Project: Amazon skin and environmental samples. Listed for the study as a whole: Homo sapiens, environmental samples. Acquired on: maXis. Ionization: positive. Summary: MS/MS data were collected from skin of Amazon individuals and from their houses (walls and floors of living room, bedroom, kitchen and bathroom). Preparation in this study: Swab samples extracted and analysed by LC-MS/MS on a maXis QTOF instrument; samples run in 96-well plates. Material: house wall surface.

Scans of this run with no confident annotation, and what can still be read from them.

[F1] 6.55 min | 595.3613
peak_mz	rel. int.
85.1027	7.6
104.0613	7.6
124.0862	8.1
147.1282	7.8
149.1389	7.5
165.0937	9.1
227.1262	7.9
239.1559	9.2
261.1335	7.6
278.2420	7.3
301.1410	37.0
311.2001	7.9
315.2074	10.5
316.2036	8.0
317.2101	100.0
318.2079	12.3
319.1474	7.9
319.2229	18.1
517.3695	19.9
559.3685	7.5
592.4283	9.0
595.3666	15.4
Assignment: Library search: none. Formula: undetermined. By mass alone: 149.1389 C5H17N4O+, 124.0862 C6H10N3+.

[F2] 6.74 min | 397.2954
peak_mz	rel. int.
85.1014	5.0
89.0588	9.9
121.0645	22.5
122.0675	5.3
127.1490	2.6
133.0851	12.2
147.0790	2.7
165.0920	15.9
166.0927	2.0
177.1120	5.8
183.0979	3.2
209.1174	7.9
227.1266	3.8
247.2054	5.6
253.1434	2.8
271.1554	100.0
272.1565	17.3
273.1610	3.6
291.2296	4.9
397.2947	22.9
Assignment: Fragment formulas: 271.1554 C14H23O5+, 247.2054 C17H27O+, 209.1174 C12H17O3+, 165.0920 C10H13O2+, 121.0645 C8H9O+, 85.1014 C6H13+. Tentatively CCCCCCC(C)(C)c1ccc(OCCOCCOCCOCCO)cc1 or a related isomer (C23H40O5, [M+H]+). (p = 0.51).
Candidates for C23H40O5 [M+H]+, with the chance of each: CCCCCCC(C)(C)c1ccc(OCCOCCOCCOCCO)cc1 (0.38); CCCC(C)(CC(C)C)c1ccc(OCCOCCOCCOCCO)cc1 (0.05); CCC(C)CCC(CC)c1ccc(OCCOCCOCCOCCO)cc1 (0.04); something else (0.53)

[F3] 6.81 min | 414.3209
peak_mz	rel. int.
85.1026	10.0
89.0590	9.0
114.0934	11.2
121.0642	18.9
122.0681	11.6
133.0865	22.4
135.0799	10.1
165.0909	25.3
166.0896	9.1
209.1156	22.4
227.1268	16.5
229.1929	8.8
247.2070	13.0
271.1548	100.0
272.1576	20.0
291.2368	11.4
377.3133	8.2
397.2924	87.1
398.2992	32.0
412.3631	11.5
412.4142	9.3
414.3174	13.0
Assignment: Ion formula probably C23H44NO5+. This ion alone may not settle the call. (p = 0.66)
